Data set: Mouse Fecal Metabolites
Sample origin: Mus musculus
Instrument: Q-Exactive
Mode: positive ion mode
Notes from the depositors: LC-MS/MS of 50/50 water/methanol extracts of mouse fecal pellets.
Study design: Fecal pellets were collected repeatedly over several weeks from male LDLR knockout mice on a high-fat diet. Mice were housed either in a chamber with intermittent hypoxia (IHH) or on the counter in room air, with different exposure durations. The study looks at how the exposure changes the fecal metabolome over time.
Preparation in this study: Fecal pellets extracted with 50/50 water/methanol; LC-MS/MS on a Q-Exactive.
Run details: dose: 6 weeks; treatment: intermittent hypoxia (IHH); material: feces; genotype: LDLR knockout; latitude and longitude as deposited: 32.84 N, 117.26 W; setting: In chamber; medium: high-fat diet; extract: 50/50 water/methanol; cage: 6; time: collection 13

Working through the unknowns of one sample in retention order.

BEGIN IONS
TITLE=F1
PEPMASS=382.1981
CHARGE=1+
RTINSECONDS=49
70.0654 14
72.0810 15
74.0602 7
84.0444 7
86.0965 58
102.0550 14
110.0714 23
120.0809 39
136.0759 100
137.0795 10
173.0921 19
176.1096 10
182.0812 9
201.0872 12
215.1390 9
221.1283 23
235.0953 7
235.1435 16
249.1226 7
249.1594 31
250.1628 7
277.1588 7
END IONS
[M+H]+ of C18H27N3O6; a weak lead is Tyr-Leu-Ser, CC(C)CC(NC(=O)C(N)Cc1ccc(O)cc1)C(=O)NC(CO)C(=O)O or something close to it.
Peaks:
70.0654 = C4H8N+
72.0810 = C4H10N+
74.0602 = C3H8NO+
84.0444 = C4H6NO+
86.0965 = C5H12N+
102.0550 = C4H8NO2+
110.0714 = C5H8N3+
120.0809 = C8H10N+
136.0759 = C8H10NO+
173.0921 = C7H13N2O3+
182.0812 = C9H12NO3+
201.0872 = C8H13N2O4+
215.1390 = C10H19N2O3+
221.1283 = C12H17N2O2+
235.1435 = C13H19N2O2+
249.1226 = C13H17N2O3+
249.1594 = C14H21N2O2+

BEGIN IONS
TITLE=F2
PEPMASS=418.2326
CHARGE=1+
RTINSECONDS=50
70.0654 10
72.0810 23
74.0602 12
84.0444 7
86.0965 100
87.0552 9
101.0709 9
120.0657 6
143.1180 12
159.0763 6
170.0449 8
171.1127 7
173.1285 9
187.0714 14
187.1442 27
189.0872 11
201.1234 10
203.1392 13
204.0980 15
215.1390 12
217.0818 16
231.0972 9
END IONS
Ion formula probably C17H32N5O7+. This scan alone may not settle the call.
Peaks:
70.0654 = C4H8N+
72.0810 = C4H10N+
74.0602 = C3H8NO+
84.0444 = C4H6NO+
86.0965 = C5H12N+
87.0552 = C3H7N2O+
101.0709 = C4H9N2O+
120.0657 = C4H10NO3+
143.1180 = C7H15N2O+
159.0763 = C6H11N2O3+
170.0449 = C7H8NO4+
171.1127 = C8H15N2O2+
173.1285 = C8H17N2O2+
187.0714 = C7H11N2O4+
187.1442 = C9H19N2O2+
189.0872 = C7H13N2O4+
201.1234 = C9H17N2O3+
203.1392 = C9H19N2O3+
204.0980 = C7H14N3O4+
215.1390 = C10H19N2O3+
217.0818 = C8H13N2O5+
231.0972 = C9H15N2O5+

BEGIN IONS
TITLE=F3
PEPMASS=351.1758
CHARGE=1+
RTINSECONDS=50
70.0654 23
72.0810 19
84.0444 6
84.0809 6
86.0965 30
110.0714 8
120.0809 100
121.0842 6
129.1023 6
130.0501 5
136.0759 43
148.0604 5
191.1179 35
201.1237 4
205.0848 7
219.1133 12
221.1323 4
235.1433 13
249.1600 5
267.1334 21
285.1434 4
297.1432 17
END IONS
C14H27N2O8+; most likely C14H26N2O8 as [M+H]+. No structure assigned.
Peaks:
70.0654 = C4H8N+
72.0810 = C4H10N+
84.0444 = C4H6NO+
84.0809 = C5H10N+
86.0965 = C5H12N+
120.0809 = C8H10N+
129.1023 = C6H13N2O+
130.0501 = C5H8NO3+
136.0759 = C8H10NO+
148.0604 = C5H10NO4+
191.1179 = C11H15N2O+
201.1237 = C9H17N2O3+
205.0848 = C12H13O3+
219.1133 = C12H15N2O2+
235.1433 = C13H19N2O2+
267.1334 = C13H19N2O4+ loss of CH8O4
285.1434 = C13H21N2O5+ loss of CH6O3
297.1432 = C14H21N2O5+ loss of 3 H2O

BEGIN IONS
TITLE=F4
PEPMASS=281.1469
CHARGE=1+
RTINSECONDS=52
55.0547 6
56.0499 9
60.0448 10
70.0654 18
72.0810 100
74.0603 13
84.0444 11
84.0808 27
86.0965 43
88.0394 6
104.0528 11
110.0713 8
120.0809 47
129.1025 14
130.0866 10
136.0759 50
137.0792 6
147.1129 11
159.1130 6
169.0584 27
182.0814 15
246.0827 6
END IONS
[M+H]+ of C14H20N2O4; a weak lead is Val-Tyr, CC(C)C(N)C(=O)NC(Cc1ccc(O)cc1)C(=O)O or something close to it.
Structure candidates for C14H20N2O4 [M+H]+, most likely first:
Val-Tyr, CC(C)C(N)C(=O)NC(Cc1ccc(O)cc1)C(=O)O 0.69
none of these 0.31
Peaks:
55.0547 = C4H7+
56.0499 = C3H6N+
60.0448 = C2H6NO+
70.0654 = C4H8N+
72.0810 = C4H10N+
74.0603 = C3H8NO+
84.0444 = C4H6NO+
84.0808 = C5H10N+
86.0965 = C5H12N+
88.0394 = C3H6NO2+
120.0809 = C8H10N+
129.1025 = C6H13N2O+
130.0866 = C6H12NO2+
136.0759 = C8H10NO+
147.1129 = C6H15N2O2+
159.1130 = C7H15N2O2+
182.0814 = C9H12NO3+ loss of C5H9NO

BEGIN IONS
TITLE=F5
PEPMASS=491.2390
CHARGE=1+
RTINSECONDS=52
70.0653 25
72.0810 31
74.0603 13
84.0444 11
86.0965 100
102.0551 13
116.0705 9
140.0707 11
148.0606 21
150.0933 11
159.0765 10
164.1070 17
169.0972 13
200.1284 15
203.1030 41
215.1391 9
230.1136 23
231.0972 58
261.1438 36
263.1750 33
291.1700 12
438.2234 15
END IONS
Low-mass fragments fit 116.0705 C5H10NO2+, 102.0551 C4H8NO2+, 86.0965 C5H12N+, 84.0444 C4H6NO+, 74.0603 C3H8NO+, 72.0810 C4H10N+, 70.0653 C4H8N+. Often a marker: 86.0965 (leucine or isoleucine immonium), 70.0653 (proline immonium); isomers are possible. Ranked ion formulas (unconfirmed): C25H35N2O8+ (96% of fragment height). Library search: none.

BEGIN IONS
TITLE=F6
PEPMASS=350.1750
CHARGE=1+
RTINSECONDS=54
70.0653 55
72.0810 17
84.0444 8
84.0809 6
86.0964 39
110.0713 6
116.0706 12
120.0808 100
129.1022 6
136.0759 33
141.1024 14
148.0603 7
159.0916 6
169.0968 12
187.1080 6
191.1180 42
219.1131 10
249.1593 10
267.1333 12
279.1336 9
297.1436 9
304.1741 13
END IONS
Low-mass fragments fit 159.0916 C10H11N2+, 120.0808 C8H10N+, 116.0706 C5H10NO2+, 86.0964 C5H12N+, 84.0809 C5H10N+, 84.0444 C4H6NO+, 72.0810 C4H10N+, 70.0653 C4H8N+. Often a marker: 120.0808 (phenylalanine immonium), 86.0964 (leucine or isoleucine immonium), 70.0653 (proline immonium); isomers are possible. Formula: undetermined. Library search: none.

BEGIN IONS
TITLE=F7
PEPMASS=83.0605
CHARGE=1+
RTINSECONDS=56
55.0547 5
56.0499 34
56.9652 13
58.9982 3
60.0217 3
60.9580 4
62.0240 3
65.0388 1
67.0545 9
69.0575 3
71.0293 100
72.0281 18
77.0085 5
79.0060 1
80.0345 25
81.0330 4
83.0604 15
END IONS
Ion formula probably C4H7N2+. This spectrum alone may not be enough to confirm it. Some main peaks are unassigned, so the spectrum may be mixed.

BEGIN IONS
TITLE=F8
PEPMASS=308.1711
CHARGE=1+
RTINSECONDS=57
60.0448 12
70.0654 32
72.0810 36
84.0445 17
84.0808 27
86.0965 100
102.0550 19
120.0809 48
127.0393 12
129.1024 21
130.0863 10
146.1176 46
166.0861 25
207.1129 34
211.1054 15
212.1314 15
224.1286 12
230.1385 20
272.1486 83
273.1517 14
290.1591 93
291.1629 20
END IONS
Ion formula probably C13H26NO7+.
Peaks:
60.0448 = C2H6NO+
70.0654 = C4H8N+
72.0810 = C4H10N+
84.0445 = C4H6NO+
84.0808 = C5H10N+
86.0965 = C5H12N+
102.0550 = C4H8NO2+
120.0809 = C8H10N+
127.0393 = C6H7O3+
130.0863 = C6H12NO2+
146.1176 = C7H16NO2+
166.0861 = C9H12NO2+
224.1286 = C12H18NO3+ loss of CH8O4
230.1385 = C11H20NO4+ loss of C2H6O3
272.1486 = C13H22NO5+ loss of 2 H2O
290.1591 = C13H24NO6+ loss of H2O
